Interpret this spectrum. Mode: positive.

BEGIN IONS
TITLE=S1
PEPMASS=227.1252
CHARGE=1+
55.055 15 C4H7+ (C4H8N6O2 lost)
57.070 8 C4H9+ (C4H6N6O2 lost)
67.054 11
69.070 17
70.065 18 C4H8N+ (C4H7N5O2 lost)
79.054 9
81.070 14
83.086 8
84.044 9 C4H6NO+ (C4H9N5O lost)
84.081 14 C5H10N+ (C3H5N5O2 lost)
86.097 18 C5H12N+ (C3H3N5O2 lost)
91.054 6
93.070 11
95.085 12
107.086 9
109.102 8
114.066 100 C4H8N3O+ (C4H7N3O lost)
116.966 9
121.065 6
121.101 9
135.117 8
142.982 29
154.982 28
167.070 23
172.992 19
181.098 8
199.008 17
209.094 7
END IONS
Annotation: Best ion formula, uncertain: C8H15N6O2+. This ion alone may not settle the call. Confidence 0.69. Elutes at 42 s.

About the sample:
Species: Mus musculus
Acquired on: Q Exactive
This injection: health: Chagas disease; method: reverse phase C8, positive ESI, Q Exactive Plus, ddMS2; material: large intestine tissue; time: 12 days post infection; treatment: Trypanosoma cruzi infection; setting: 2.5 cm from anus
Data set: Mice GIMap Large-Intestine Positive
Accession: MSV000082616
